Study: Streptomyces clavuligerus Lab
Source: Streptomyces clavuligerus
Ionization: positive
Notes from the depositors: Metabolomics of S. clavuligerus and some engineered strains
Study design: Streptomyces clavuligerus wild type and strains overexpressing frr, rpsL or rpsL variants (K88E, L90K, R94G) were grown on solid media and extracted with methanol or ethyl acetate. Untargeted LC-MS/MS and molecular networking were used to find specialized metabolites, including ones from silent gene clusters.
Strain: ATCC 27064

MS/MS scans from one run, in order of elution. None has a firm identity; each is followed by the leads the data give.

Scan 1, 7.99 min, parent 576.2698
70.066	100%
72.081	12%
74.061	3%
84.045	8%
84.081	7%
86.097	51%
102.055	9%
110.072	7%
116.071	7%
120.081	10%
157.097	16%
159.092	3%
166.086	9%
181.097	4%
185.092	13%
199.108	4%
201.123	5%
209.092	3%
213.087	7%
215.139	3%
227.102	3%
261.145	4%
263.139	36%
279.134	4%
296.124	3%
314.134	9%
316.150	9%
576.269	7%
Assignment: Low-mass fragments fit 166.086 C9H12NO2+, 157.097 C7H13N2O2+, 120.081 C8H10N+, 116.071 C5H10NO2+, 110.072 C5H8N3+, 102.055 C4H8NO2+, 86.097 C5H12N+, 84.081 C5H10N+, 84.045 C4H6NO+. Often a marker: 86.097 (leucine or isoleucine immonium); isomers are possible.

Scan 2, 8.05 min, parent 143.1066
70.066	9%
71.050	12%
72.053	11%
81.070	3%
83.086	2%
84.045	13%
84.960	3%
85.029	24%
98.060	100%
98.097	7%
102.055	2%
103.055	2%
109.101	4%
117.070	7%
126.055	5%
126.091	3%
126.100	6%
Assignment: Ion C8H15O2+, likely [M+H]+ of C8H14O2; structure open. Some main peaks are unassigned, so the spectrum may be mixed.

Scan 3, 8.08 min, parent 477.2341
70.066	30% (C4H8N+)
71.069	5%
72.081	12% (C4H10N+)
84.045	18% (C4H6NO+)
84.081	4% (C5H10N+)
86.097	38% (C5H12N+)
96.045	11% (C5H6NO+)
98.060	7% (C5H8NO+)
102.055	5% (C4H8NO2+)
110.071	4% (C5H8N3+)
116.071	4%
120.081	44% (C8H10N+)
126.055	32% (C6H8NO2+)
132.102	4%
138.055	100% (C7H8NO2+)
144.066	18% (C6H10NO3+)
166.086	7% (C9H12NO2+)
168.065	20% (C8H10NO3+)
186.076	18% (C8H12NO4+)
203.139	5% (C9H19N2O3+)
204.087	22% (C8H14NO5+)
213.087	5% (C9H13N2O4+)
214.090	5%
215.139	6% (C10H19N2O3+)
243.134	6% (C11H19N2O4+)
249.123	9% (C13H17N2O3+)
276.108	9% (C11H18NO7+)
277.118	8% (C14H17N2O4+)
Assignment: Best ion formula, uncertain: C23H33N4O7+. Another ion of the same compound would help confirm this. Estimated probability 0.80.

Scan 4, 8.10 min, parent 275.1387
70.066	100% (C4H8N+)
132.081	6% (C9H10N+ (C6H9NO3 lost))
156.035	8%
216.015	2%
229.133	2%
233.041	10%
275.139	23% (C15H19N2O3+ precursor)
Assignment: Best ion formula, uncertain: C15H19N2O3+. Another ion of the same compound would help confirm this. Estimated probability 0.84.

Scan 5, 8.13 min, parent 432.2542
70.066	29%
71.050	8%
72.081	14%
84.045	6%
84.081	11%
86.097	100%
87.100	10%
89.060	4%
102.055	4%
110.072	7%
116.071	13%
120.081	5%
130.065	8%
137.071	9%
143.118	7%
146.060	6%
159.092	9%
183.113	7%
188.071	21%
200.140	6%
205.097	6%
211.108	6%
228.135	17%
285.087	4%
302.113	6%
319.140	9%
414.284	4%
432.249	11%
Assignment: Low-mass fragments fit 159.092 C10H11N2+, 143.118 C7H15N2O+, 137.071 C7H9N2O+, 130.065 C9H8N+, 120.081 C8H10N+, 116.071 C5H10NO2+, 110.072 C5H8N3+, 86.097 C5H12N+, 84.081 C5H10N+. Often a marker: 86.097 (leucine or isoleucine immonium); isomers are possible.

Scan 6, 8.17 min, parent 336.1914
75.056	18% (C2H7N2O+)
86.097	56% (C5H12N+)
120.081	66% (C8H10N+)
132.102	2%
136.062	6%
143.118	100% (C7H15N2O+ (C10H11NO3 lost))
166.086	28% (C9H12NO2+ (C8H14N2O2 lost))
171.113	18% (C8H15N2O2+ (C9H11NO2 lost))
177.102	12% (C10H13N2O+ (C7H13NO3 lost))
205.097	4%
Assignment: [M+H]+ of C17H25N3O4; a weak lead is Gly-Leu-Phe, CC(C)CC(NC(=O)CN)C(=O)NC(Cc1ccccc1)C(=O)O or something close to it. Estimated probability 0.51.
Ranked candidates for C17H25N3O4 [M+H]+: Gly-Leu-Phe, CC(C)CC(NC(=O)CN)C(=O)NC(Cc1ccccc1)C(=O)O 29%; Gly-Phe-Leu, CC(C)CC(NC(=O)C(Cc1ccccc1)NC(=O)CN)C(=O)O 5%; Gly-Phe-Ile, CCC(C)C(NC(=O)C(Cc1ccccc1)NC(=O)CN)C(=O)O 5%; Gly-Ile-Phe, CCC(C)C(NC(=O)CN)C(=O)NC(Cc1ccccc1)C(=O)O 5%; something else 56%

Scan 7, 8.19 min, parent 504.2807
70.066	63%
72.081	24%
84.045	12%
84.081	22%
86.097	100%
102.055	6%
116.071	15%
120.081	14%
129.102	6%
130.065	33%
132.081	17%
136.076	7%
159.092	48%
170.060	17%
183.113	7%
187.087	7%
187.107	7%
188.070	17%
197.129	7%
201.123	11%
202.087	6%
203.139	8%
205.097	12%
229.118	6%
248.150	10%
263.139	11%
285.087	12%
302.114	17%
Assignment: Low-mass fragments fit 159.092 C10H11N2+, 136.076 C8H10NO+, 132.081 C9H10N+, 130.065 C9H8N+, 129.102 C6H13N2O+, 120.081 C8H10N+, 116.071 C5H10NO2+, 102.055 C4H8NO2+, 86.097 C5H12N+, 84.081 C5H10N+, 84.045 C4H6NO+. Often a marker: 159.092 (tryptophan immonium), 130.065 (indole methylene), 86.097 (leucine or isoleucine immonium); isomers are possible.

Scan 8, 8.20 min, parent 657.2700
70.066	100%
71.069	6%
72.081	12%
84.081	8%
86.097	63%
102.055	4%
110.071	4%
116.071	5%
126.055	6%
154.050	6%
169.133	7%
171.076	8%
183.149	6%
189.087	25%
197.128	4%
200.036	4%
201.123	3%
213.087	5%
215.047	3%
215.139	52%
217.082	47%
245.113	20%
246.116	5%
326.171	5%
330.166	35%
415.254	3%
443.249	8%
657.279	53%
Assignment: Low-mass fragments fit 171.076 C7H11N2O3+, 169.133 C9H17N2O+, 154.050 C7H8NO3+, 126.055 C6H8NO2+, 86.097 C5H12N+, 84.081 C5H10N+. Often a marker: 86.097 (leucine or isoleucine immonium); isomers are possible.

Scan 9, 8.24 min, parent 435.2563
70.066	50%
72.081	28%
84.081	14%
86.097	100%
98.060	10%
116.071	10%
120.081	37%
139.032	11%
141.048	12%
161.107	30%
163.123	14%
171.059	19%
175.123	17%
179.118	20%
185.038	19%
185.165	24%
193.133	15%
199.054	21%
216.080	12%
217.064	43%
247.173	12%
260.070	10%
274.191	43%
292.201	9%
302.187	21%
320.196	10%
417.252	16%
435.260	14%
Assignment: Low-mass fragments fit 163.123 C10H15N2+, 161.107 C10H13N2+, 120.081 C8H10N+, 116.071 C5H10NO2+, 98.060 C5H8NO+, 86.097 C5H12N+, 84.081 C5H10N+. Often a marker: 120.081 (phenylalanine immonium), 86.097 (leucine or isoleucine immonium); isomers are possible.

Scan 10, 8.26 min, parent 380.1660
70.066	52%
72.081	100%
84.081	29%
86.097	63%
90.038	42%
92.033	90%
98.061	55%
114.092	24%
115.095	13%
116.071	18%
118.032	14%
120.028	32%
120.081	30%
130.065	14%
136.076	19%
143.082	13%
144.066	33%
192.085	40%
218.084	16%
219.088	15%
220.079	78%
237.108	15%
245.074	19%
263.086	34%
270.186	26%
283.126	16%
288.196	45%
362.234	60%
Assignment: Low-mass fragments fit 144.066 C6H10NO3+, 143.082 C6H11N2O2+, 136.076 C8H10NO+, 130.065 C9H8N+, 120.081 C8H10N+, 116.071 C5H10NO2+, 114.092 C6H12NO+, 98.061 C5H8NO+, 86.097 C5H12N+, 84.081 C5H10N+. Often a marker: 136.076 (tyrosine immonium), 120.081 (phenylalanine immonium), 86.097 (leucine or isoleucine immonium); isomers are possible.

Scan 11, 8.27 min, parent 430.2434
70.066	40% (C4H8N+)
71.050	31% (C4H7O+)
72.081	16% (C4H10N+)
81.070	16% (C6H9+)
84.045	10% (C4H6NO+)
84.081	24% (C5H10N+)
86.097	37% (C5H12N+)
98.060	12% (C5H8NO+)
99.044	12% (C5H7O2+)
115.039	10% (C5H7O3+)
116.071	15% (C5H10NO2+)
118.087	10% (C5H12NO2+)
120.081	11% (C8H10N+)
123.117	14% (C9H15+)
158.117	16% (C8H16NO2+)
159.065	17% (C7H11O4+)
159.091	19%
172.133	11% (C9H18NO2+)
216.123	33% (C10H18NO4+)
217.126	27%
218.128	25%
246.170	64% (C12H24NO4+ (C9H12O4 lost))
260.186	78% (C13H26NO4+ (C8H10O4 lost))
274.201	26% (C14H28NO4+ (C7H8O4 lost))
318.191	31% (C15H28NO6+ (C6H8O2 lost))
332.206	100% (C16H30NO6+ (C5H6O2 lost))
396.276	12%
414.288	20%
Assignment: Best ion formula, uncertain: C21H36NO8+. Estimated probability 0.62.

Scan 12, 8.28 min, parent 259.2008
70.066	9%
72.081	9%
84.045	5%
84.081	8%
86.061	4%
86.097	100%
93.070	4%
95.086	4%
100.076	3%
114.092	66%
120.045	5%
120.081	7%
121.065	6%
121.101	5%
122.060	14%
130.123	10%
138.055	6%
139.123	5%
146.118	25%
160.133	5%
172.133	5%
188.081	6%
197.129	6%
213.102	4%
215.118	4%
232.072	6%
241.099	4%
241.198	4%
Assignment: Low-mass fragments fit 160.133 C8H18NO2+, 146.118 C7H16NO2+, 130.123 C7H16NO+, 114.092 C6H12NO+, 86.097 C5H12N+, 84.081 C5H10N+. Often a marker: 86.097 (leucine or isoleucine immonium); isomers are possible. Tentative formulas, best first: C13H27N2O3+ 0.25. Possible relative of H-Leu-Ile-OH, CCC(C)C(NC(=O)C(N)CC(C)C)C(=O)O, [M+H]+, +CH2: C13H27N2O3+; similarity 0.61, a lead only.

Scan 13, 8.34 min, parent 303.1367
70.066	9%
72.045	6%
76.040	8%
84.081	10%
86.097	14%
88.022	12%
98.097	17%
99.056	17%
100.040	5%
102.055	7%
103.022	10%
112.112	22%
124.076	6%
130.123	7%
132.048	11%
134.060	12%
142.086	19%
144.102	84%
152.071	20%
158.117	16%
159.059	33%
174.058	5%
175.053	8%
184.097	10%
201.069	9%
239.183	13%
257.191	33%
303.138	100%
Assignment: Low-mass fragments fit 158.117 C8H16NO2+, 152.071 C8H10NO2+, 144.102 C7H14NO2+, 142.086 C7H12NO2+, 130.123 C7H16NO+, 124.076 C7H10NO+, 112.112 C7H14N+, 102.055 C4H8NO2+, 100.040 C4H6NO2+, 99.056 C4H7N2O+, 98.097 C6H12N+, 86.097 C5H12N+, 84.081 C5H10N+, 76.040 C2H6NO2+, 72.045 C3H6NO+. Often a marker: 86.097 (leucine or isoleucine immonium); isomers are possible.

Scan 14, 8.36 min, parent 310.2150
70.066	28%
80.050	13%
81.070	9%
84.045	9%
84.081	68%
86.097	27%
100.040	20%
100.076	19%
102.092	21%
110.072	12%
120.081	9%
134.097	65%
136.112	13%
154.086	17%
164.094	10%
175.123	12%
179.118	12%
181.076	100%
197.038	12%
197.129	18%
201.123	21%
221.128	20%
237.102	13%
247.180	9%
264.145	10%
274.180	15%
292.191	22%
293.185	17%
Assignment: Low-mass fragments fit 136.112 C9H14N+, 134.097 C9H12N+, 120.081 C8H10N+, 110.072 C5H8N3+, 102.092 C5H12NO+, 100.076 C5H10NO+, 100.040 C4H6NO2+, 86.097 C5H12N+, 84.081 C5H10N+, 84.045 C4H6NO+, 81.070 C6H9+, 80.050 C5H6N+. Often a marker: 86.097 (leucine or isoleucine immonium), 84.081 (lysine or pipecolate immonium); isomers are possible.

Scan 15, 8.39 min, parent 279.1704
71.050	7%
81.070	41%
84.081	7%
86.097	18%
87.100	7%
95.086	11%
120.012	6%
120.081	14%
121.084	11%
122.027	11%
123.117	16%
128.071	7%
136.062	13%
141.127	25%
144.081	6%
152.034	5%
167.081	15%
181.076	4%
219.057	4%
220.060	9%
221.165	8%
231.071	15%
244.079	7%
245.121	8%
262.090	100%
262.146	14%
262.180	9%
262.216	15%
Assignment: Low-mass fragments fit 144.081 C10H10N+, 141.127 C9H17O+, 128.071 C6H10NO2+, 123.117 C9H15+, 120.081 C8H10N+, 95.086 C7H11+, 86.097 C5H12N+, 84.081 C5H10N+, 81.070 C6H9+. Often a marker: 86.097 (leucine or isoleucine immonium); isomers are possible.

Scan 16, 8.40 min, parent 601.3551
70.066	100% (C4H8N+)
72.081	20% (C4H10N+)
82.066	12% (C5H8N+)
84.045	10% (C4H6NO+)
84.081	36% (C5H10N+)
86.097	57% (C5H12N+)
100.040	40% (C4H6NO2+)
100.076	21% (C5H10NO+)
102.092	11% (C5H12NO+)
110.072	12% (C5H8N3+)
116.071	15% (C5H10NO2+)
120.081	10% (C8H10N+)
153.103	7% (C8H13N2O+)
159.092	18% (C10H11N2+)
166.086	8% (C9H12NO2+)
168.102	52% (C9H14NO2+)
181.097	9% (C9H13N2O2+)
185.128	12% (C9H17N2O2+)
186.113	8% (C9H16NO3+)
201.123	21% (C9H17N2O3+)
203.139	19% (C9H19N2O3+)
215.139	7% (C10H19N2O3+)
229.155	10% (C11H21N2O3+)
267.134	20% (C13H19N2O4+)
285.144	25% (C13H21N2O5+)
300.159	10% (C16H20N4O2+•)
403.255	35% (C18H35N4O6+ (C9H14N2O3 lost))
601.364	20%
Assignment: Tentatively deferrioxamine E, O=C1CCC(O)=NCCCCCN(O)C(=O)CCC(O)=NCCCCCN(O)C(=O)CCC(O)=NCCCCCN1O (C27H48N6O9, [M+H]+). Class: Macrolactams. Estimated probability 0.58.
Ranked candidates for C27H48N6O9 [M+H]+: deferrioxamine E, O=C1CCC(O)=NCCCCCN(O)C(=O)CCC(O)=NCCCCCN(O)C(=O)CCC(O)=NCCCCCN1O 58%; something else 42%

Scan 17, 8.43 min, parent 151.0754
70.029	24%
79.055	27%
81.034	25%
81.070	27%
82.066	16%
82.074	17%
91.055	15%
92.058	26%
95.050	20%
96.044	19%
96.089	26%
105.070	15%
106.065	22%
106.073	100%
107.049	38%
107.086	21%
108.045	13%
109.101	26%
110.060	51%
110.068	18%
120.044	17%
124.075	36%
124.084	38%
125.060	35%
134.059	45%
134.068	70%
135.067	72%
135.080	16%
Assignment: Best ion formula, uncertain: C9H11O2+. Some main peaks are unassigned, so the spectrum may be mixed.

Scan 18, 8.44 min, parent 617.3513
70.066	15% (C4H8N+)
72.081	8% (C4H10N+)
82.066	39% (C5H8N+)
84.081	67% (C5H10N+)
86.097	27% (C5H12N+)
99.092	28% (C5H11N2+)
100.040	49% (C4H6NO2+)
100.076	100% (C5H10NO+)
102.092	51% (C5H12NO+)
119.118	9% (C5H15N2O+)
137.107	8% (C8H13N2+)
138.091	11% (C8H12NO+)
153.102	39% (C8H13N2O+)
154.086	22% (C8H12NO2+)
165.102	16% (C9H13N2O+)
166.086	18% (C9H12NO2+)
181.097	71% (C9H13N2O2+)
184.097	11% (C9H14NO3+)
199.108	43% (C9H15N2O3+)
201.123	99% (C9H17N2O3+)
219.134	76% (C9H19N2O4+)
283.128	21% (C13H19N2O5+)
300.155	7% (C13H22N3O5+)
301.139	28% (C13H21N2O6+)
316.150	32% (C13H22N3O6+)
399.224	18%
419.250	65% (C18H35N4O7+ (C9H14N2O3 lost))
501.255	9% (C22H37N4O9+ (C5H12N2O lost))
Assignment: [M+H]+ of C27H48N6O10; a weak lead is O=C1CCC(=O)N(O)CCCCCNC(=O)CCC(=O)N(O)CCCCCN(O)C(=O)CCC(=O)N(O)CCCCCN1 or something close to it. Estimated probability 0.52.

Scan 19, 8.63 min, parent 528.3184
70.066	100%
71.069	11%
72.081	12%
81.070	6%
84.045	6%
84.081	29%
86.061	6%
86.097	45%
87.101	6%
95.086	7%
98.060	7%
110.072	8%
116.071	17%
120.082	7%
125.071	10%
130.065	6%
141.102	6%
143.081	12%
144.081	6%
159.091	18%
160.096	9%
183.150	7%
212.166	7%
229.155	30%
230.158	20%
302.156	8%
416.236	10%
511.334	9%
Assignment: Low-mass fragments fit 159.091 C10H11N2+, 144.081 C10H10N+, 143.081 C6H11N2O2+, 141.102 C7H13N2O+, 130.065 C9H8N+, 125.071 C6H9N2O+, 116.071 C5H10NO2+, 110.072 C5H8N3+, 98.060 C5H8NO+, 95.086 C7H11+, 86.097 C5H12N+, 84.081 C5H10N+, 81.070 C6H9+. Often a marker: 159.091 (tryptophan immonium), 86.097 (leucine or isoleucine immonium), 84.081 (lysine or pipecolate immonium); isomers are possible.
